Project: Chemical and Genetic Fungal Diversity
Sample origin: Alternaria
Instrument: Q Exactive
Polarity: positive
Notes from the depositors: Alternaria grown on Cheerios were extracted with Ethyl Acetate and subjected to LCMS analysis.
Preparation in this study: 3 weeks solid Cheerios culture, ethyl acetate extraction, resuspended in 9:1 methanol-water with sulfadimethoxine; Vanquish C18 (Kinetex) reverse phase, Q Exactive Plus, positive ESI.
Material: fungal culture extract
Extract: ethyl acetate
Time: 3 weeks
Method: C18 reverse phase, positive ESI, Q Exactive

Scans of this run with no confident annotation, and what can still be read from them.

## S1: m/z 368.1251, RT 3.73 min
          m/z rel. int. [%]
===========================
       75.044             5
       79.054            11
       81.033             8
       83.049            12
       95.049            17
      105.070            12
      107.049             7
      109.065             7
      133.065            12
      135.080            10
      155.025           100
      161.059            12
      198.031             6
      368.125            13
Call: Best ion formula, uncertain: C18H23ClNO5+.
Peak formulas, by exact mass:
  m/z 75.044 C3H7O2+
  m/z 79.054 C6H7+
  m/z 81.033 C5H5O+
  m/z 83.049 C5H7O+
  m/z 95.049 C6H7O+
  m/z 105.070 C8H9+
  m/z 107.049 C7H7O+
  m/z 109.065 C7H9O+
  m/z 133.065 C9H9O+
  m/z 135.080 C9H11O+
  m/z 155.025 C8H8ClO+
  m/z 161.059 C10H9O2+
  m/z 198.031 C9H9ClNO2+ loss of C9H14O3
  m/z 368.125 precursor

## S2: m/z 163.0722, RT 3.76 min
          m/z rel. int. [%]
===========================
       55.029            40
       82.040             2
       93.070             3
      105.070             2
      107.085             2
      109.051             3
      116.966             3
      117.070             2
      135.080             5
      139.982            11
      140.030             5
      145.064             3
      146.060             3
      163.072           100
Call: Ranked ion formulas (unconfirmed): C6H7N6+, score 0.62. Top candidate: [M+H]+ of C6H6N6. If C6H7N6+: fragments: 109.051 C4H5N4+, 82.040 C3H4N3+, 55.029 C2H3N2+.

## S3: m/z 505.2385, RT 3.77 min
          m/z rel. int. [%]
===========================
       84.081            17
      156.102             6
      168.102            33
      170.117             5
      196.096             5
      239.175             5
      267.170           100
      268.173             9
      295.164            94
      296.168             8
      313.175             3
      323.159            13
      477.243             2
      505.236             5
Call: Small ions: 156.102 C8H14NO2+, 84.081 C5H10N+. Often a marker: 84.081 (lysine or pipecolate immonium); isomers are possible. Ranked ion formulas (unconfirmed): C23H41N2O6S2+, score 0.16.

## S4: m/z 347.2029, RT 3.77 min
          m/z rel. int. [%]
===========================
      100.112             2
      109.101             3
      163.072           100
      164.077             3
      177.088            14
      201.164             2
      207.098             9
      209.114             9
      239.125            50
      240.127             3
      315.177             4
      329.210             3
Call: [M+H]+ of C13H26N6O5; best candidate, uncertain: COCNc1nc(N(COC)COC)nc(N(COC)COC)n1.
Peak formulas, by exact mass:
  m/z 163.072 C6H7N6+ loss of C7H20O5
  m/z 177.088 C7H9N6+ loss of C6H18O5
Possible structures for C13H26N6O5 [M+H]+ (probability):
  COCNc1nc(N(COC)COC)nc(N(COC)COC)n1: 0.69
  something else: 0.31

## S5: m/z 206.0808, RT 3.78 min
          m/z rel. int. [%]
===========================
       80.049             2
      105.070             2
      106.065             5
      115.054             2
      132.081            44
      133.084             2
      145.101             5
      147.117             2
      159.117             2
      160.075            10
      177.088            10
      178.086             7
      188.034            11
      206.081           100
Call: Best ion formula, uncertain: C11H12NO3+.
Peak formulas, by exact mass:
  m/z 80.049 C5H6N+ loss of C6H6O3
  m/z 105.070 C8H9+ loss of C3H3NO3
  m/z 106.065 C7H8N+ loss of C4H4O3
  m/z 115.054 C9H7+ loss of C2H5NO3
  m/z 132.081 C9H10N+ loss of C2H2O3
  m/z 160.075 C10H10NO+ loss of CH2O2
  m/z 178.086 C10H12NO2+ loss of CO
  m/z 206.081 precursor

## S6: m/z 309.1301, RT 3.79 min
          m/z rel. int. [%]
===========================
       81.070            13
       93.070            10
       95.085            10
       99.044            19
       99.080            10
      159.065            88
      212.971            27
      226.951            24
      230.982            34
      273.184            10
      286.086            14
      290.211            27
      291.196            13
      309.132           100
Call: Best ion formula, uncertain: C14H22NaO6+. This ion alone may not settle the call.

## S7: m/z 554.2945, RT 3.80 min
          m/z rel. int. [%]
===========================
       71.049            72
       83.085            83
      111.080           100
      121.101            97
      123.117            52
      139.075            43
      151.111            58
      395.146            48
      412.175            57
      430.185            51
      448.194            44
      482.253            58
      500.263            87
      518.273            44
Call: Best ion formula, uncertain: C28H44NO10+.
Peak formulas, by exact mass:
  m/z 71.049 C4H7O+
  m/z 83.085 C6H11+
  m/z 111.080 C7H11O+
  m/z 123.117 C9H15+
  m/z 139.075 C8H11O2+
  m/z 151.111 C10H15O+
  m/z 482.253 C28H36NO6+ loss of H8O4
  m/z 500.263 C28H38NO7+ loss of 3 H2O
  m/z 518.273 C28H40NO8+ loss of 2 H2O

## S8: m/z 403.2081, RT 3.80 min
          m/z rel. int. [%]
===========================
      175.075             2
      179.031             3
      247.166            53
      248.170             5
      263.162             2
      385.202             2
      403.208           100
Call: C21H32NaO6+; most likely C21H32O6 as [M+Na]+. No structure assigned.
Peak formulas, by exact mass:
  m/z 179.031 C7H8NaO4+
  m/z 247.166 C14H24NaO2+ loss of C7H8O4
  m/z 403.208 precursor
